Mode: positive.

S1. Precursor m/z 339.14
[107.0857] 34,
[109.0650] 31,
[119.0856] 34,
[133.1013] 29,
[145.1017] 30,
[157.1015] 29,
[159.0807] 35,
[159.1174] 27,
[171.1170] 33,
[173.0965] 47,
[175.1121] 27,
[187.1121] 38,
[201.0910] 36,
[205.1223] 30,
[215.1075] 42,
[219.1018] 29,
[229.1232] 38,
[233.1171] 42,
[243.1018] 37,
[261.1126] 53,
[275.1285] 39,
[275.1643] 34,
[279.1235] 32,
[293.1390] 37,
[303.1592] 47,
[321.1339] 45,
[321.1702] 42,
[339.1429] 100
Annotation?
Likely calcium adduct ion: CaC17H28O2Cl+. Eluted at 6.0 min.

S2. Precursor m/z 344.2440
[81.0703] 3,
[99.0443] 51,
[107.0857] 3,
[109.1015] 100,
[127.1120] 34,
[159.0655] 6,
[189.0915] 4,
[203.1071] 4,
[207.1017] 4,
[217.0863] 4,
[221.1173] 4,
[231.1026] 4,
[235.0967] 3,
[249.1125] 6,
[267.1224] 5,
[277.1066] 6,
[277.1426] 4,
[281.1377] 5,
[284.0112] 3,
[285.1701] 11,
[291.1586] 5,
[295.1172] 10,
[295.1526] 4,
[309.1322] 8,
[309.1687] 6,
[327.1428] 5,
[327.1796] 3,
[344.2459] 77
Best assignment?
Fragments with one fitting formula: 159.0655 C7H11O4+, 127.1120 C8H15O+, 109.1015 C8H13+, 99.0443 C5H7O2+. Eluted at 6.6 min.

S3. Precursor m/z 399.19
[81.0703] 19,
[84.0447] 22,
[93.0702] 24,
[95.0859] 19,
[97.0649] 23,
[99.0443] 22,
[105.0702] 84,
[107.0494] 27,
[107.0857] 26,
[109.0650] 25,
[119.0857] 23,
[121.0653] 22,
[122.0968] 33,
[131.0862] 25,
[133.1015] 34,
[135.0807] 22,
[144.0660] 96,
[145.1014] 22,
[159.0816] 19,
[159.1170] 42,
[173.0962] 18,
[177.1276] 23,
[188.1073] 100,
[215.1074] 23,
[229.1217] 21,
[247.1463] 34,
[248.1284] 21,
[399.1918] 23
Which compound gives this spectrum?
Fragments with one fitting formula: 159.1170 C12H15+, 145.1014 C11H13+, 144.0660 C6H10NO3+, 135.0807 C9H11O+, 133.1015 C10H13+, 131.0862 C10H11+, 122.0968 C8H12N+, 121.0653 C8H9O+, 119.0857 C9H11+, 109.0650 C7H9O+, 107.0857 C8H11+, 107.0494 C7H7O+, 105.0702 C8H9+, 99.0443 C5H7O2+, 97.0649 C6H9O+, 95.0859 C7H11+, 93.0702 C7H9+, 84.0447 C4H6NO+, 81.0703 C6H9+. Eluted at 6.7 min.

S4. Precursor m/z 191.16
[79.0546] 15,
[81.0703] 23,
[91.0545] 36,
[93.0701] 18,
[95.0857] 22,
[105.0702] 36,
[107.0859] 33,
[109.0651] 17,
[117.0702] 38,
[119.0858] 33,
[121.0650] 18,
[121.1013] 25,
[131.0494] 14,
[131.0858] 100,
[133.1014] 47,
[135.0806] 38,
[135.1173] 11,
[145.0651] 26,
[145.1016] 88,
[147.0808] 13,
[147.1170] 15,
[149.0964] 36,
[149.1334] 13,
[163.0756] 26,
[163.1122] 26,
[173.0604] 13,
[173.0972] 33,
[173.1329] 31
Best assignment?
Unassigned. Eluted at 6.8 min.

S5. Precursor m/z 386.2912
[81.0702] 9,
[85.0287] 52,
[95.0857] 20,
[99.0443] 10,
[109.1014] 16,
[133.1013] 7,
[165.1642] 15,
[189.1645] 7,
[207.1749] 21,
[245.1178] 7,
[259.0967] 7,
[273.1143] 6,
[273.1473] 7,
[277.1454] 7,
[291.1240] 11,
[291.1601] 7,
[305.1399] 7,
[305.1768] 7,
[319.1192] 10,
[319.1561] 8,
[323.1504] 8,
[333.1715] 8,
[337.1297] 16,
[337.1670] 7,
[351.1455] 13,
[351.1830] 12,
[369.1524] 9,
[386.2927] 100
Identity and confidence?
Fragments with one fitting formula: 165.1642 C12H21+, 133.1013 C10H13+, 109.1014 C8H13+, 99.0443 C5H7O2+, 95.0857 C7H11+, 85.0287 C4H5O2+, 81.0702 C6H9+. Eluted at 6.8 min.

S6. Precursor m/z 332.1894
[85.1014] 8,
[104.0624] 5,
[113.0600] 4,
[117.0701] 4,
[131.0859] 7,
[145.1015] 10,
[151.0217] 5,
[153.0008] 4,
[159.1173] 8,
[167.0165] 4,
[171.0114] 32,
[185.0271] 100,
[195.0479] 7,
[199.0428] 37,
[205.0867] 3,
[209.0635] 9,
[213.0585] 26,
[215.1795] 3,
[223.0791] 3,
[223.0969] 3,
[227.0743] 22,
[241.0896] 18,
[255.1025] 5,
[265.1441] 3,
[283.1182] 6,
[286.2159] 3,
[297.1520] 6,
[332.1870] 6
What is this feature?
Fragments with one fitting formula: 159.1173 C12H15+, 145.1015 C11H13+, 131.0859 C10H11+, 85.1014 C6H13+. Eluted at 7.0 min.

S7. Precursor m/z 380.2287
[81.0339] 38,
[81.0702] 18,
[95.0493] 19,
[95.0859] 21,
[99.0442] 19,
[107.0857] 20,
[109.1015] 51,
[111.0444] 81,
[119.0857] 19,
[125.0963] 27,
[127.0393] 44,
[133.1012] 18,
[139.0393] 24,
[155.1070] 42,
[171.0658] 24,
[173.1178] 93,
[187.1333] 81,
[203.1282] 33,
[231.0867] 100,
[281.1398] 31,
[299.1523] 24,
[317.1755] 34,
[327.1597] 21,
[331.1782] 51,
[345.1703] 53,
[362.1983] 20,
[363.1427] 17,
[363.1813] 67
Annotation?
Fragments with one fitting formula: 173.1178 C9H17O3+, 155.1070 C9H15O2+, 139.0393 C7H7O3+, 133.1012 C10H13+, 127.0393 C6H7O3+, 125.0963 C8H13O+, 119.0857 C9H11+, 111.0444 C6H7O2+, 109.1015 C8H13+, 107.0857 C8H11+, 99.0442 C5H7O2+, 95.0859 C7H11+, 95.0493 C6H7O+, 81.0702 C6H9+, 81.0339 C5H5O+. Eluted at 7.1 min.

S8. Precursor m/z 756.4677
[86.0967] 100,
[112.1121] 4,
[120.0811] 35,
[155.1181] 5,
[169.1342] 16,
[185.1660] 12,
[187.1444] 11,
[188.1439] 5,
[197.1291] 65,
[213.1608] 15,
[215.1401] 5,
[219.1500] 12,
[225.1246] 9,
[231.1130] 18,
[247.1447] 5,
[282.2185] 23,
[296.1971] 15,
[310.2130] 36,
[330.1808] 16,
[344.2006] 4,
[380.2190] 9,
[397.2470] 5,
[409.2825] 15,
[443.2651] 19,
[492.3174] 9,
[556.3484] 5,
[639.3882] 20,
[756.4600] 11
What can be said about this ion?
Fragments with one fitting formula: 169.1342 C9H17N2O+, 120.0811 C8H10N+, 86.0967 C5H12N+. Eluted at 7.3 min.

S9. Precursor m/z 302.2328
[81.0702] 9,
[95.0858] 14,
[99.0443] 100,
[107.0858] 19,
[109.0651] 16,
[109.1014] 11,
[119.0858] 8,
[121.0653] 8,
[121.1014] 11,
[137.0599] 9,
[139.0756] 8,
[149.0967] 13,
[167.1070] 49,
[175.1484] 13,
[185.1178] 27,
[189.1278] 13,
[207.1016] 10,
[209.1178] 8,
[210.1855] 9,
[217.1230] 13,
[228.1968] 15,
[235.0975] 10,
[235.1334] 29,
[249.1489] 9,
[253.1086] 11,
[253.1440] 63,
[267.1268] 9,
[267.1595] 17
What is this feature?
Fragments with one fitting formula: 109.1014 C8H13+, 99.0443 C5H7O2+, 95.0858 C7H11+, 81.0702 C6H9+. Eluted at 7.4 min.

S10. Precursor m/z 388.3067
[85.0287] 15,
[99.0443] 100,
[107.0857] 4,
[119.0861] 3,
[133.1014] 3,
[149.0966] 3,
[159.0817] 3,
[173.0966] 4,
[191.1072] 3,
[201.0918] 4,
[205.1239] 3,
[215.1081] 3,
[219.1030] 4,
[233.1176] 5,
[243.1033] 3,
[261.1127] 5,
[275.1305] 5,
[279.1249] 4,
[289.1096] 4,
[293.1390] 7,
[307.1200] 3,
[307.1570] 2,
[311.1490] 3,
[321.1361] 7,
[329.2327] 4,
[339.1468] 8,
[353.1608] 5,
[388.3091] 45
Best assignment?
Fragments with one fitting formula: 99.0443 C5H7O2+, 85.0287 C4H5O2+. Eluted at 7.4 min.

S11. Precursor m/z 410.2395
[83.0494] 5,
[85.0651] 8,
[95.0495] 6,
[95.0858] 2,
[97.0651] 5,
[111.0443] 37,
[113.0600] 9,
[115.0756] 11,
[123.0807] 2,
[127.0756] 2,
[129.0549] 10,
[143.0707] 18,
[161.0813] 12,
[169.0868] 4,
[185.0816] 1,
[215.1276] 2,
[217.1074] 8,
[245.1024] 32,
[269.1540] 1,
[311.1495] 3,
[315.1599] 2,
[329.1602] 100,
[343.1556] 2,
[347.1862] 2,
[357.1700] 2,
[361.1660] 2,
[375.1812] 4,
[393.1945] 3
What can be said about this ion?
Fragments with one fitting formula: 161.0813 C7H13O4+, 143.0707 C7H11O3+, 129.0549 C6H9O3+, 115.0756 C6H11O2+, 113.0600 C6H9O2+, 111.0443 C6H7O2+, 95.0495 C6H7O+, 85.0651 C5H9O+, 83.0494 C5H7O+. Eluted at 7.5 min.

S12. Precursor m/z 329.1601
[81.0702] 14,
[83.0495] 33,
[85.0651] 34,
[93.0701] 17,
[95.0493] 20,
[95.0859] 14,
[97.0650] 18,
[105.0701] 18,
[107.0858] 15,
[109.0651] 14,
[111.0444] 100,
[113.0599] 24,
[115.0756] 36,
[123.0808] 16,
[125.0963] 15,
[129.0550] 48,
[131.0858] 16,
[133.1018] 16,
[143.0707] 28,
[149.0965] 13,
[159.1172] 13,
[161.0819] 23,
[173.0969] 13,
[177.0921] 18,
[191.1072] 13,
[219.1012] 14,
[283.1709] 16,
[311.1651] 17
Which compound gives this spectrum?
Fragments with one fitting formula: 159.1172 C12H15+, 149.0965 C10H13O+, 143.0707 C7H11O3+, 133.1018 C10H13+, 131.0858 C10H11+, 129.0550 C6H9O3+, 125.0963 C8H13O+, 123.0808 C8H11O+, 115.0756 C6H11O2+, 113.0599 C6H9O2+, 111.0444 C6H7O2+, 109.0651 C7H9O+, 107.0858 C8H11+, 105.0701 C8H9+, 97.0650 C6H9O+, 95.0859 C7H11+, 95.0493 C6H7O+, 93.0701 C7H9+, 85.0651 C5H9O+, 83.0495 C5H7O+, 81.0702 C6H9+. Eluted at 7.5 min.

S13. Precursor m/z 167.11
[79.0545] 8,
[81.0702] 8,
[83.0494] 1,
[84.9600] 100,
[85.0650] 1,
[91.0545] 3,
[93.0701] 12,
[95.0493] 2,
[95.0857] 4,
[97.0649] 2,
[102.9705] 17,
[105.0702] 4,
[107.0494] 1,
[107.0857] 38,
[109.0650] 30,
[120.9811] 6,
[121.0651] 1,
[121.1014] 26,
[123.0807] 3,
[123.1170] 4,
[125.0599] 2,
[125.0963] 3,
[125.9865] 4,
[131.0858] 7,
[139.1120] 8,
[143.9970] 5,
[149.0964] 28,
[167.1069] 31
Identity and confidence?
Unknown. Eluted at 7.5 min.

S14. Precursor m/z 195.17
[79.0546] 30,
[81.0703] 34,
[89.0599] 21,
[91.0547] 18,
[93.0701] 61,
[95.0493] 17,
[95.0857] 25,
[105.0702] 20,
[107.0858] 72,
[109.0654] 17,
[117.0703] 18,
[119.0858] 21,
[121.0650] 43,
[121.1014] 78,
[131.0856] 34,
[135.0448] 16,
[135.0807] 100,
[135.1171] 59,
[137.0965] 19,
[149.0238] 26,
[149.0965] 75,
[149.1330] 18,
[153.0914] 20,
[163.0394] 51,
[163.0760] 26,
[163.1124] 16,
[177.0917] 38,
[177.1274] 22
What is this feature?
Unknown. Eluted at 7.6 min.

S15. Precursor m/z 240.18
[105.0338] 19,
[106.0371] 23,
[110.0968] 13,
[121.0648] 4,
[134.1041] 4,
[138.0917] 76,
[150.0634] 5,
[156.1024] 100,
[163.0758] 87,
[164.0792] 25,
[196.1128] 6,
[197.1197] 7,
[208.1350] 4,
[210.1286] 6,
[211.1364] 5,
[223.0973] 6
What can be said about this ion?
Fragments with one fitting formula: 110.0968 C7H12N+. Eluted at 7.6 min.

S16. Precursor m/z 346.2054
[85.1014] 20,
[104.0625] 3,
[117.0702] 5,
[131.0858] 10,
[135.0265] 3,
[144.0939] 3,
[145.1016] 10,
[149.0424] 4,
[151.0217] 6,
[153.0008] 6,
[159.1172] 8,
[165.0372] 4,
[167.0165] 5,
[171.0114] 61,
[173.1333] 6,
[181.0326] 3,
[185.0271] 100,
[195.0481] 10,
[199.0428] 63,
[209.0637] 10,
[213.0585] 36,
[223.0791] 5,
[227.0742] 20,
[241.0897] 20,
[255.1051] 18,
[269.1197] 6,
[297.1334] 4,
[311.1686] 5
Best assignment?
Fragments with one fitting formula: 173.1333 C13H17+, 159.1172 C12H15+, 145.1016 C11H13+, 131.0858 C10H11+, 117.0702 C9H9+, 85.1014 C6H13+. Eluted at 7.6 min.

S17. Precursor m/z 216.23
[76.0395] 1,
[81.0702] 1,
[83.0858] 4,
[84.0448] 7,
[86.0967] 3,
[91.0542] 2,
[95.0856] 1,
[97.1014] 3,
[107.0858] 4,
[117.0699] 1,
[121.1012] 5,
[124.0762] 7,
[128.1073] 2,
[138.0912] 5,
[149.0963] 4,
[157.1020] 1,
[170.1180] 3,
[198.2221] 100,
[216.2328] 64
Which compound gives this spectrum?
No annotation. Eluted at 7.7 min.

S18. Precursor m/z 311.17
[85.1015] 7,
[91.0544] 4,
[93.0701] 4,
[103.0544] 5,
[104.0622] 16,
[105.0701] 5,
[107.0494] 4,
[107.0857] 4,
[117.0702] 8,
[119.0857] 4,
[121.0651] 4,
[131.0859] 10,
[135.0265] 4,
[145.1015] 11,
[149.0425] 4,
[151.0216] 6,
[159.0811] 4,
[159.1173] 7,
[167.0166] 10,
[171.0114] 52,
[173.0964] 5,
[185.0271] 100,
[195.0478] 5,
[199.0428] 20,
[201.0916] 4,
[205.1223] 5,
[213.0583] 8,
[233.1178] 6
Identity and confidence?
Fragments with one fitting formula: 103.0544 C8H7+, 85.1015 C6H13+. Eluted at 7.7 min.

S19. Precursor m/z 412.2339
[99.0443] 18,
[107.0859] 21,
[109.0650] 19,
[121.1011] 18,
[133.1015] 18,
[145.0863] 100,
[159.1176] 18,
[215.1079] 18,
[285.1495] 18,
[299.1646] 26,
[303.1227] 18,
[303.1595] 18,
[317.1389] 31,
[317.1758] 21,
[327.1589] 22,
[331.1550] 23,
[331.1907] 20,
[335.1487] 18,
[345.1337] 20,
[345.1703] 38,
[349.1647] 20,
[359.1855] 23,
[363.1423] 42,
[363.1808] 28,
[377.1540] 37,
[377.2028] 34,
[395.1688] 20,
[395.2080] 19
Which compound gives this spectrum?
Fragments with one fitting formula: 159.1176 C12H15+, 145.0863 C7H13O3+, 133.1015 C10H13+, 121.1011 C9H13+, 109.0650 C7H9O+, 107.0859 C8H11+, 99.0443 C5H7O2+. Eluted at 7.8 min.

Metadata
Source given for the study: environmental samples
Instrument: Q Exactive
Preparation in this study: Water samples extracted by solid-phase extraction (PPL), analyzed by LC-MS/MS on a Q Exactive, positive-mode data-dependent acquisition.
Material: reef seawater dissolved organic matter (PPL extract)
Setting: coral reef, Moorea
Extract: solid-phase extraction (PPL)
Data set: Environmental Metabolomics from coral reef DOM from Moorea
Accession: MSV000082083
